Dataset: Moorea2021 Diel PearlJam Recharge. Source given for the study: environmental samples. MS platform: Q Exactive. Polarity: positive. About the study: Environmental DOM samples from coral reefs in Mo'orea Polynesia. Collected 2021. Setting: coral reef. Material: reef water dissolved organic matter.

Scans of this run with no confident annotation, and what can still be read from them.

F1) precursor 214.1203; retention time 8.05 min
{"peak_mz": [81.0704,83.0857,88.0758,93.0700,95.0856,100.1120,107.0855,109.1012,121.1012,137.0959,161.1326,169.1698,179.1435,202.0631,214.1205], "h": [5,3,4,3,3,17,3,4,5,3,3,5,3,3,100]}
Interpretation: Tentative composition C12H17NNaO+. A better scan would help confirm this.
Annotated peaks: 81.0704 = C6H9+; 83.0857 = C6H11+; 88.0758 = C4H10NO+; 93.0700 = C7H9+; 95.0856 = C7H11+; 100.1120 = C6H14N+; 107.0855 = C8H11+; 109.1012 = C8H13+; 121.1012 = C9H13+ (loss of C3H4NNaO); 137.0959 = C9H13O+ (loss of C3H4NNa); 161.1326 = C12H17+ (loss of NNaO); 214.1205 = precursor

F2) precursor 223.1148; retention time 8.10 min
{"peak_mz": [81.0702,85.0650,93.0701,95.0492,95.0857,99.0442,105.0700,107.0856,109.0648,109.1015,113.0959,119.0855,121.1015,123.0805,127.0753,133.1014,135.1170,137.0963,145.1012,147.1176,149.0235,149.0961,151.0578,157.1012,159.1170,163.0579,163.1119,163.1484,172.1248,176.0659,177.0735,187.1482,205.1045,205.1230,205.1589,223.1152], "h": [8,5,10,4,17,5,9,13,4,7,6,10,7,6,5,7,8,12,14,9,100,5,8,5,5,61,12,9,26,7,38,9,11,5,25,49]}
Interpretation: Composition C13H19OS+; not identified further. A better scan would help confirm this.
Annotated peaks: 81.0702 = C6H9+; 85.0650 = C5H9O+; 93.0701 = C7H9+; 95.0492 = C6H7O+; 95.0857 = C7H11+; 105.0700 = C8H9+; 107.0856 = C8H11+; 109.0648 = C7H9O+; 109.1015 = C8H13+; 113.0959 = C7H13O+; 119.0855 = C9H11+; 121.1015 = C9H13+; 123.0805 = C8H11O+; 133.1014 = C10H13+ (loss of C3H6OS); 135.1170 = C10H15+ (loss of C3H4OS); 137.0963 = C9H13O+ (loss of C4H6S); 145.1012 = C11H13+ (loss of C2H6OS); 147.1176 = C11H15+ (loss of C2H4OS); 149.0961 = C10H13O+ (loss of C3H6S); 151.0578 = C9H11S+ (loss of C4H8O); 157.1012 = C12H13+ (loss of CH6OS); 159.1170 = C12H15+ (loss of CH4OS); 163.0579 = C10H11S+ (loss of C3H8O); 163.1119 = C11H15O+ (loss of C2H4S); 163.1484 = C12H19+ (loss of COS); 172.1248 = C13H16+•; 177.0735 = C11H13S+ (loss of C2H6O); 205.1045 = C13H17S+ (loss of H2O); 223.1152 = precursor

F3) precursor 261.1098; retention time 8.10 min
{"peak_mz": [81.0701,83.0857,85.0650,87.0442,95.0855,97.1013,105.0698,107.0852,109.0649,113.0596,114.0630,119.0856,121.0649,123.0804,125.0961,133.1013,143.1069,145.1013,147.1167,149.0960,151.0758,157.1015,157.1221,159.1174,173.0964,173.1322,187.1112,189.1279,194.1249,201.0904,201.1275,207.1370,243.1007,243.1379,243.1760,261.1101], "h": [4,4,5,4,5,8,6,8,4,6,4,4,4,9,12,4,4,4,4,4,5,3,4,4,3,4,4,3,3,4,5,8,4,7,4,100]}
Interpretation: Ion C13H18NaO4+, likely [M+Na]+ of C13H18O4; structure open. Class: Benzene and substituted derivatives. This ion alone may not settle the call.
Annotated peaks: 81.0701 = C6H9+; 83.0857 = C6H11+; 85.0650 = C5H9O+; 87.0442 = C4H7O2+; 95.0855 = C7H11+; 97.1013 = C7H13+; 105.0698 = C8H9+; 107.0852 = C8H11+; 109.0649 = C7H9O+; 113.0596 = C6H9O2+; 119.0856 = C9H11+; 121.0649 = C8H9O+; 123.0804 = C8H11O+; 125.0961 = C8H13O+; 133.1013 = C10H13+; 143.1069 = C8H15O2+; 145.1013 = C11H13+; 147.1167 = C11H15+; 149.0960 = C10H13O+; 151.0758 = C9H11O2+; 157.1015 = C12H13+; 157.1221 = C9H17O2+; 159.1174 = C12H15+; 173.0964 = C12H13O+ (loss of CH5NaO3); 187.1112 = C13H15O+ (loss of H3NaO3); 201.0904 = C13H13O2+ (loss of H5NaO2); 261.1101 = precursor

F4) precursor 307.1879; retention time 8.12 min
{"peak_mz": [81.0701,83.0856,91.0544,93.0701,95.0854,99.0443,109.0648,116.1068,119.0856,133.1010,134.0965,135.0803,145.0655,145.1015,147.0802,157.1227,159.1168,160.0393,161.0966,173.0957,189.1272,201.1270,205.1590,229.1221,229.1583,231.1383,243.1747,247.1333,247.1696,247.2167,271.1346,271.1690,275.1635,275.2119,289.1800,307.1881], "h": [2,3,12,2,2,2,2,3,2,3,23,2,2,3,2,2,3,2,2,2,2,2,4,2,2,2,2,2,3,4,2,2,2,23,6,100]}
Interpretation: Ion C16H28NaO4+, likely [M+Na]+ of C16H28O4; structure open.

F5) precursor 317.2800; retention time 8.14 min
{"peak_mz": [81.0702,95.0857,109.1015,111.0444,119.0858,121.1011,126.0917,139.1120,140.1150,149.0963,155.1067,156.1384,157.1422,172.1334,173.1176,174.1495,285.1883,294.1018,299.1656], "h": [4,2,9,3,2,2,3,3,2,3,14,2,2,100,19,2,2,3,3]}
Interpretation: Tentative composition C17H37N2O3+. This ion alone may not settle the call.
Annotated peaks: 109.1015 = C8H13+; 155.1067 = C9H15O2+; 172.1334 = C9H18NO2+; 173.1176 = C9H17O3+

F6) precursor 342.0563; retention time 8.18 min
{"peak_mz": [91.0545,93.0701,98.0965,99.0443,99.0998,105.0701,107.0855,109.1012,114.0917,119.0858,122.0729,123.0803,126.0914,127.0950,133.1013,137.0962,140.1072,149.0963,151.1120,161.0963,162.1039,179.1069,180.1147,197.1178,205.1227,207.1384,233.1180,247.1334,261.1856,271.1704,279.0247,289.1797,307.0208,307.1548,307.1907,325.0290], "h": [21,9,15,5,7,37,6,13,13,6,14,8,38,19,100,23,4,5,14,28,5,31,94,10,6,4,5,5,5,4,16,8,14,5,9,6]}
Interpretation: Low-mass fragments fit 137.0962 C9H13O+, 133.1013 C10H13+, 126.0914 C7H12NO+, 123.0803 C8H11O+, 119.0858 C9H11+, 114.0917 C6H12NO+, 109.1012 C8H13+, 107.0855 C8H11+, 105.0701 C8H9+, 98.0965 C6H12N+, 93.0701 C7H9+, 91.0545 C7H7+. Commonly read as 91.0545 (benzyl or tropylium), though other structures fit. Tentative formulas, best first: C15H17ClNO4S+, score 0.32. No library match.

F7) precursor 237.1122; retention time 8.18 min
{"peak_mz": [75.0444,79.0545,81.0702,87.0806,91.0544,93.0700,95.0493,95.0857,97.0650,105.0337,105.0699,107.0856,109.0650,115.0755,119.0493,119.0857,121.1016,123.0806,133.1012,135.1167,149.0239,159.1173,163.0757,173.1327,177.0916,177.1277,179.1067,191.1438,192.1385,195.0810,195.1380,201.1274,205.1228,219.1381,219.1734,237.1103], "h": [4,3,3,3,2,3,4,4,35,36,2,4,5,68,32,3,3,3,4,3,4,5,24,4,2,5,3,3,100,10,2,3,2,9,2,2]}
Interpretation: Ion C13H17O4+, likely [M+H]+ of C13H16O4; structure open. Class: Benzene and substituted derivatives.
Annotated peaks: 75.0444 = C3H7O2+; 95.0493 = C6H7O+; 97.0650 = C6H9O+; 105.0337 = C7H5O+; 107.0856 = C8H11+; 109.0650 = C7H9O+; 115.0755 = C6H11O2+; 119.0493 = C8H7O+; 133.1012 = C10H13+; 149.0239 = C8H5O3+ (loss of C5H12O); 159.1173 = C12H15+ (loss of CH2O4); 163.0757 = C10H11O2+ (loss of C3H6O2); 237.1103 = precursor

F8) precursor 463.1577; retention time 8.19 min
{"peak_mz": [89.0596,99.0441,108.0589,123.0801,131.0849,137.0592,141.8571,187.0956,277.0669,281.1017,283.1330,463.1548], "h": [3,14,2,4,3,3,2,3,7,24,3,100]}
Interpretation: Low-mass fragments fit 123.0801 C8H11O+, 99.0441 C5H7O2+, 89.0596 C4H9O2+. No confident formula. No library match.
